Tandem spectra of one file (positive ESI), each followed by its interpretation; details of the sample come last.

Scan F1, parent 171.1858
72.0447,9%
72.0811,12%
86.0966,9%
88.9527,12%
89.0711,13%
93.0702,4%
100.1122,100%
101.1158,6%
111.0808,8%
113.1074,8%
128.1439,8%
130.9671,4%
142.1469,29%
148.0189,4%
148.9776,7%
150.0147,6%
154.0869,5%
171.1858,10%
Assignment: Likely formula C10H22N2 ([M+H]+, ion C10H23N2+). Estimated probability 0.86. It comes off at 2.9 min.
Assigned peaks: 171.1858: precursor; 128.1439: C8H18N+ (C2H5N lost); 113.1074: C6H13N2+ (C4H10 lost); 100.1122: C6H14N+ (C4H9N lost); 93.0702: C7H9+ (C3H14N2 lost); 86.0966: C5H12N+ (C5H11N lost); 72.0811: C4H10N+ (C6H13N lost)
Possible structures for C10H22N2 [M+H]+ (probability): 15% N,N,N',N'-tetraethylethene-1,2-diamine, CCN(C=CN(CC)CC)CC; 85% none of these

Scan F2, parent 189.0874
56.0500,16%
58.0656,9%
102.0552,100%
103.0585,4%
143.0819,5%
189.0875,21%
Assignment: Tentatively 2-[3-(carboxymethyl)imidazolidin-1-yl]acetic acid, O=C(O)CN1CCN(CC(=O)O)C1 (C7H12N2O4, [M+H]+). Estimated probability 0.63. It comes off at 3.0 min.
Assigned peaks: 189.0875: precursor; 143.0819: C6H11N2O2+ (CH2O2 lost); 102.0552: C4H8NO2+ (C3H5NO2 lost); 58.0656: C3H8N+; 56.0500: C3H6N+
Possible structures for C7H12N2O4 [M+H]+ (probability): 63% 2-[3-(carboxymethyl)imidazolidin-1-yl]acetic acid, O=C(O)CN1CCN(CC(=O)O)C1; 37% none of these

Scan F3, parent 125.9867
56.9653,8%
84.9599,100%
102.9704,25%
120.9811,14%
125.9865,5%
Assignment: Reads as calcium adduct ion (CaC3H4NO2+). Estimated probability 0.65. It comes off at 3.0 min.

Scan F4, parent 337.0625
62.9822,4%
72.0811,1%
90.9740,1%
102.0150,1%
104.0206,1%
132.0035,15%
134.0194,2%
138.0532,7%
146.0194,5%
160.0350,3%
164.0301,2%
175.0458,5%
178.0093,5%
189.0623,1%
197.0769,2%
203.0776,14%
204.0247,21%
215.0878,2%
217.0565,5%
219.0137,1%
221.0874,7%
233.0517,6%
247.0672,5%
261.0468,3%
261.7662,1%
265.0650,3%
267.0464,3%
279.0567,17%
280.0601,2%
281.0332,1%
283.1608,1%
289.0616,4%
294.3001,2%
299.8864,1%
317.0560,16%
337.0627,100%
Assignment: Precursor loses HF to 317.0560. Fragments with one fitting formula: 72.0811 C4H10N+. It comes off at 3.0 min.

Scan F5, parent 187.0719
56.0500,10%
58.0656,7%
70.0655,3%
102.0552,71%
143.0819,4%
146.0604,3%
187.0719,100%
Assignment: Best ion formula, uncertain: C7H11N2O4+. Estimated probability 0.60. It comes off at 3.0 min.
Assigned peaks: 187.0719: precursor; 143.0819: C6H11N2O2+ (CO2 lost); 102.0552: C4H8NO2+ (C3H3NO2 lost); 70.0655: C4H8N+; 58.0656: C3H8N+; 56.0500: C3H6N+
Possible structures for C7H11N2O4 [M]+ (probability): 11% O=C(O)C[N+]1(CC(=O)O)C=NCC1; 89% none of these

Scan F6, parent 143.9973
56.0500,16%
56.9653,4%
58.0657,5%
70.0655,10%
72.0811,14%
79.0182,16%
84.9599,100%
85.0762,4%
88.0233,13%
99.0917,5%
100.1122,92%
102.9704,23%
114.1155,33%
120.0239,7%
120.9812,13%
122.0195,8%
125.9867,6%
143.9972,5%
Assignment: Fragments with one fitting formula: 79.0182 C5H3O+. It comes off at 3.0 min.

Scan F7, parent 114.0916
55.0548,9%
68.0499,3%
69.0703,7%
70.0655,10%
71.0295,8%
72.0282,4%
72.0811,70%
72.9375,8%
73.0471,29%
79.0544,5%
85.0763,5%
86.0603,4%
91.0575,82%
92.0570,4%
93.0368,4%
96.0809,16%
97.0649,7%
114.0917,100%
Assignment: Likely formula C6H11NO ([M+H]+, ion C6H12NO+). It comes off at 3.0 min.

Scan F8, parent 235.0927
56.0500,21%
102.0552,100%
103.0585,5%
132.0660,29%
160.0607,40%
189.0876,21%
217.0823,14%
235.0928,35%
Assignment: [M+H]+ of C8H14N2O6, probably Ethylenediaminetriacetic acid, O=C(O)CNCCN(CC(=O)O)CC(=O)O. Estimated probability 0.71. It comes off at 3.0 min.
Assigned peaks: 235.0928: precursor; 217.0823: C8H13N2O5+ (H2O lost); 189.0876: C7H13N2O4+ (CH2O2 lost); 160.0607: C6H10NO4+ from *CCN(CC(=O)O)CC(=O)O; 132.0660: C5H10NO3+; 102.0552: C4H8NO2+ from *CCNCC(=O)O; 56.0500: C3H6N+
Possible structures for C8H14N2O6 [M+H]+ (probability): 71% Ethylenediaminetriacetic acid, O=C(O)CNCCN(CC(=O)O)CC(=O)O; 29% none of these

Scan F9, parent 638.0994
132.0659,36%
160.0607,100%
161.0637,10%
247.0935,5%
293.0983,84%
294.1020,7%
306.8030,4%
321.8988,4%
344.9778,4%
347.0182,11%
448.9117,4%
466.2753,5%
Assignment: Fragments with one fitting formula: 160.0607 C6H10NO4+, 132.0659 C5H10NO3+. It comes off at 3.1 min.

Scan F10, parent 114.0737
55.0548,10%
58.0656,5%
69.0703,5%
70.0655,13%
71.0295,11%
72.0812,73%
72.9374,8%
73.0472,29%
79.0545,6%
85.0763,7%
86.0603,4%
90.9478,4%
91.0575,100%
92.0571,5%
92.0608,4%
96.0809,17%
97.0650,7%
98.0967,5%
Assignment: Not annotated. It comes off at 3.1 min.

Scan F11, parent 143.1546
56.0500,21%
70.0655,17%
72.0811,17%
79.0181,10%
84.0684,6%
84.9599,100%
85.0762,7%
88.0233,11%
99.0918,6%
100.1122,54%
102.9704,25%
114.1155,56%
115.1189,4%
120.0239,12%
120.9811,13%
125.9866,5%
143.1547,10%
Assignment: Likely formula C8H18N2 ([M+H]+, ion C8H19N2+). Much of the strong signal is not assigned to this ion. It comes off at 3.1 min.

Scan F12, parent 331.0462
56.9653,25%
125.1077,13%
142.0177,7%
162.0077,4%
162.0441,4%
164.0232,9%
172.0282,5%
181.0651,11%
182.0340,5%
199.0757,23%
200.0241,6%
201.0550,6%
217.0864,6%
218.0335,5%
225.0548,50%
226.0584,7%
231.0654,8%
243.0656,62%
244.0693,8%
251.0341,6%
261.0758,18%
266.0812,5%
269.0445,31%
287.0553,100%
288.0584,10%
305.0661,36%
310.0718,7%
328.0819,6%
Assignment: Fragments with one fitting formula: 125.1077 C7H13N2+. Candidate ion formulas, none certain: C16H11O8+, score 0.22. It comes off at 3.1 min.

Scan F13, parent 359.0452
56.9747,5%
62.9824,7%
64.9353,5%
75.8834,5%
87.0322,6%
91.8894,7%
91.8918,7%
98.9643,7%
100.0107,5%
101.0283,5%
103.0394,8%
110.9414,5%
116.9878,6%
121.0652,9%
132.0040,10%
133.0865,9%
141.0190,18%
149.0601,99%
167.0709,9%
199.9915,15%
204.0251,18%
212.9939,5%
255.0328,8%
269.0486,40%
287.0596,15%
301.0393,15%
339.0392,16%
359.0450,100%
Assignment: Precursor loses HF to 339.0392. Fragments with one fitting formula: 167.0709 C9H11O3+, 141.0190 C6H5O4+, 133.0865 C6H13O3+, 121.0652 C8H9O+, 103.0394 C4H7O3+. Candidate ion formulas, none certain: C9H12N4NaO10+, score 0.39. It comes off at 3.1 min.

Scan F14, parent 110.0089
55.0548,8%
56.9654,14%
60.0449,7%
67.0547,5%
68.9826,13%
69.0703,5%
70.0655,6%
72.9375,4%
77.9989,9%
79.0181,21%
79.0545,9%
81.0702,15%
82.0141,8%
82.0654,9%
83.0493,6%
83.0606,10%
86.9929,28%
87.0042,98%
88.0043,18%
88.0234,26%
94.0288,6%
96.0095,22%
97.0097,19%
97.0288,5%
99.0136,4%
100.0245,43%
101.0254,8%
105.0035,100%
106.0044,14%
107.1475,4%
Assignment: Reads as magnesium adduct ion (MgC3H4NO2+). Estimated probability 0.94. It comes off at 3.2 min.

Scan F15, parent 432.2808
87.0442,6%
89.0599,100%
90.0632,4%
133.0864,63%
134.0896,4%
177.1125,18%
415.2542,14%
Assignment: [M+NH4]+ of C18H38O10, probably Nonaethylene glycol, OCCOCCOCCOCCOCCOCCOCCOCCOCCO. Class: Organooxygen compounds. Estimated probability 0.88. It comes off at 3.3 min.
Assigned peaks: 415.2542: C18H39O10+ (NH3 lost); 177.1125: C8H17O4+ from *CCOCCOCCOCCO; 133.0864: C6H13O3+ from *CCOCCOCCO; 89.0599: C4H9O2+ from *CCOCCO; 87.0442: C4H7O2+
Possible structures for C18H38O10 [M+NH4]+ (probability): 88% Nonaethylene glycol, OCCOCCOCCOCCOCCOCCOCCOCCOCCO; 12% none of these

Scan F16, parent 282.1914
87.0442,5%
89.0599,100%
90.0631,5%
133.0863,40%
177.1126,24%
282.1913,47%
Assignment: [M+NH4]+ of C12H24O6, probably 18-Crown-6, C1COCCOCCOCCOCCOCCO1. Estimated probability 0.79. It comes off at 3.3 min.
Assigned peaks: 282.1913: precursor; 177.1126: C8H17O4+; 133.0863: C6H13O3+; 89.0599: C4H9O2+; 87.0442: C4H7O2+
Possible structures for C12H24O6 [M+NH4]+ (probability): 79% 18-Crown-6, C1COCCOCCOCCOCCOCCO1; 21% none of these

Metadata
Organism: Rattus norvegicus
Mass spectrometer: Q Exactive
Sex: female
Study: Nicotine Feeding Response Metabolomics
